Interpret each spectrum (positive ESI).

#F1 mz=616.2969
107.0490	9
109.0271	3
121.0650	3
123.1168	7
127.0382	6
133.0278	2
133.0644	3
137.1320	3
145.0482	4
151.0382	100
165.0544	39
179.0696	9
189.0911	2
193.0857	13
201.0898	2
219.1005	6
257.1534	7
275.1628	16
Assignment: Candidate ion formulas, none certain: C29H46NO13+ (100% of fragment height). Top candidate: [M+NH4]+ of C29H42O13. Assuming C29H46NO13+: assigned ions: 275.1628 C17H23O3+, 257.1534 C17H21O2+, 219.1005 C13H15O3+, 193.0857 C11H13O3+, 179.0696 C10H11O3+, 165.0544 C9H9O3+, 151.0382 C8H7O3+, 127.0382 C6H7O3+, 123.1168 C9H15+, 107.0490 C7H7O+. It comes off at 6.8 min.

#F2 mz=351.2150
105.0695	89	C8H9+
106.0249	38
107.0489	53	C7H7O+
107.0874	100
109.0290	47	C6H5O2+
109.1012	98	C8H13+
117.0331	36	C8H5O+
119.0842	60	C9H11+
125.0949	60	C8H13O+
133.0648	77	C9H9O+
143.0851	36	C11H11+
146.0275	36
147.0655	39	C6H11O4+
149.0425	43
151.0758	46
161.0792	45
173.0231	39
187.1096	38
Assignment: Ion formula probably C20H31O5+. This scan alone may not settle the call. It comes off at 7.0 min.

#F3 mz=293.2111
105.0695	100	C8H9+ (C10H20O3 lost)
107.0485	24	C7H7O+ (C11H22O2 lost)
107.0850	60	C8H11+ (C10H18O3 lost)
109.0646	19	C7H9O+ (C11H20O2 lost)
109.1011	7	C8H13+ (C10H16O3 lost)
115.0546	9	C9H7+ (C9H22O3 lost)
117.0692	34	C9H9+ (C9H20O3 lost)
119.0841	34	C9H11+ (C9H18O3 lost)
121.0645	8	C8H9O+ (C10H20O2 lost)
121.1010	16
130.0775	10	C10H10+•
131.0856	25	C10H11+ (C8H18O3 lost)
133.1008	15
135.0788	7
135.1154	6	C10H15+ (C8H14O3 lost)
145.1012	12	C11H13+ (C7H16O3 lost)
149.0974	10
159.0782	6
Assignment: Ion C18H29O3+, likely [M+H]+ of C18H28O3; structure open. It comes off at 6.9 min.

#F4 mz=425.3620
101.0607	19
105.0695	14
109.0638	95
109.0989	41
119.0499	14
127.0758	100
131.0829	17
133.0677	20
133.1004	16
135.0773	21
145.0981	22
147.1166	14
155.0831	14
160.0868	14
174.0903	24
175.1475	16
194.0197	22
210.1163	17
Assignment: Ion formula probably C26H49O4+. It comes off at 7.2 min.

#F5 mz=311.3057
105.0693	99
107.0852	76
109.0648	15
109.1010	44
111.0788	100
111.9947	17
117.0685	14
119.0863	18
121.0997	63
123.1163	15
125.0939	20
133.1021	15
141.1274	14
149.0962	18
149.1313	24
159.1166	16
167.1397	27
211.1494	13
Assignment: By mass alone: 141.1274 C9H17O+, 123.1163 C9H15+, 109.1010 C8H13+, 109.0648 C7H9O+, 107.0852 C8H11+, 105.0693 C8H9+. It comes off at 7.7 min.

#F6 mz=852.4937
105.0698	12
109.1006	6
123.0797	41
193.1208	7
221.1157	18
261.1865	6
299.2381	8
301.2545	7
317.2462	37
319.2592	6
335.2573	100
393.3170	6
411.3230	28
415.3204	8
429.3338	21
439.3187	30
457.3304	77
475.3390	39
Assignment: By mass alone: 109.1006 C8H13+, 105.0698 C8H9+. It comes off at 7.3 min.

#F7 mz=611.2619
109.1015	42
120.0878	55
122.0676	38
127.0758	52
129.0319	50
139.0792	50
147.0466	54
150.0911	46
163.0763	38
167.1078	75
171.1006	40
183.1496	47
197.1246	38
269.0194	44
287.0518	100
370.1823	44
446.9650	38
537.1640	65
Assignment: Composition C32H44KO9+; not identified further. This ion alone may not settle the call. It comes off at 7.6 min.

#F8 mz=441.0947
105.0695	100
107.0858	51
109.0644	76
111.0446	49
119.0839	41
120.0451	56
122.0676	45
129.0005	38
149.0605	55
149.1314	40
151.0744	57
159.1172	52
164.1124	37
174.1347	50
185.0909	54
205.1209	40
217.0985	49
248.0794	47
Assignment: By mass alone: 159.1172 C12H15+, 149.1314 C11H17+, 111.0446 C6H7O2+, 107.0858 C8H11+, 105.0695 C8H9+. It comes off at 7.6 min.

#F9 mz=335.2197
105.0694	100	C8H9+
107.0490	16	C7H7O+
107.0850	48	C8H11+
109.0648	39	C7H9O+
111.0807	14	C7H11O+
119.0841	78
123.0787	23
128.0618	16	C10H8+•
130.0757	14
131.0863	14
133.1008	76
135.0786	20
142.0761	19
143.0857	30	C11H11+ (C7H21NaO4 lost)
145.1004	26	C11H13+ (C7H19NaO4 lost)
147.1168	34	C11H15+ (C7H17NaO4 lost)
157.1004	16	C12H13+ (C6H19NaO4 lost)
299.1817	14
Assignment: Ion formula probably C18H32NaO4+. It comes off at 7.7 min.

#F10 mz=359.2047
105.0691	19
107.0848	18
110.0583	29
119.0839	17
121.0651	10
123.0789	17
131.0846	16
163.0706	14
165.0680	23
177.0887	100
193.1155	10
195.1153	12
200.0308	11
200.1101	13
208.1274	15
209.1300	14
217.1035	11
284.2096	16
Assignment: By mass alone: 131.0846 C10H11+, 121.0651 C8H9O+, 107.0848 C8H11+, 105.0691 C8H9+. It comes off at 7.2 min.

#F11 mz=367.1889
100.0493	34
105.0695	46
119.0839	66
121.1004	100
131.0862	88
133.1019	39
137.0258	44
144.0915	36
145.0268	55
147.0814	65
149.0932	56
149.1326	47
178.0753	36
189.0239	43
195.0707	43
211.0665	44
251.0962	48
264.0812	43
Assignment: Ion formula probably C18H32KO5+. This ion alone may not settle the call. Much of the strong signal is not assigned to this ion. It comes off at 7.0 min.

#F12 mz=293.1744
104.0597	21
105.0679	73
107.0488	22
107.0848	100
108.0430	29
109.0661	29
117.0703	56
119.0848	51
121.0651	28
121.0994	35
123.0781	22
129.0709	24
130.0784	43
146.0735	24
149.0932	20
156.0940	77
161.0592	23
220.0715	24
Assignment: Ion C17H25O4+, likely [M+H]+ of C17H24O4; structure open. It comes off at 7.1 min.

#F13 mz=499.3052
107.0484	39	C7H7O+
119.0841	38
121.0648	86	C8H9O+
121.1009	47
125.0585	34	C7H9O2+
133.1016	38
139.0745	100	C8H11O2+
161.0967	35
185.0958	31	C13H13O+
187.1488	30
199.1093	51
213.1279	32	C15H17O+
225.1284	54
239.1425	61	C17H19O+
249.1246	32
263.1416	39	C19H19O+
333.2202	54	C24H29O+ (C6H14O5 lost)
337.1769	43	C22H25O3+ (C8H18O3 lost)
Assignment: Ion formula probably C30H43O6+. It comes off at 7.2 min.

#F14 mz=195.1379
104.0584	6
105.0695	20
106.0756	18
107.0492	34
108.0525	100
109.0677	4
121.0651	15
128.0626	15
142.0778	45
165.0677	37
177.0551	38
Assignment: Ion formula probably C12H19O2+. Much of the strong signal is not assigned to this ion. It comes off at 7.1 min.

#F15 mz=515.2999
109.1011	28	C8H13+
115.0379	49	C5H7O3+
121.1002	100
133.1001	26
139.0742	82	C8H11O2+
145.1011	38	C11H13+
171.0808	25	C12H11O+
199.1098	56
201.1270	27	C14H17O+
213.0913	89	C14H13O2+
227.1075	31
229.1210	55	C15H17O2+
239.1068	39	C16H15O2+
267.1006	60	C17H15O3+
307.1325	42
325.1416	41	C20H21O4+ (C10H22O3 lost)
349.2159	30	C24H29O2+ (C6H14O5 lost)
367.2265	81	C24H31O3+ (C6H12O4 lost)
Assignment: Ion formula probably C30H43O7+. It comes off at 7.3 min.

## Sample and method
Species: Oldenlandia diffusa
MS platform: 6545 Q-TOF LC/MS
Preparation in this study: 50% ethanol extract; LC-Q-TOF (Agilent 6545), positive ion mode, data-dependent acquisition.
Study design: Herbal medicine extract of Oldenlandia diffusa (BHSSC) was prepared with 50% ethanol and profiled by LC-Q-TOF in positive ion mode. Five replicate data-dependent acquisition runs are provided with no comparison groups.
Extract: 50% ethanol
Material: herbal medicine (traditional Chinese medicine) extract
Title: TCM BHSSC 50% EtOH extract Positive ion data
Keywords: TCM, 50% EtOH extract
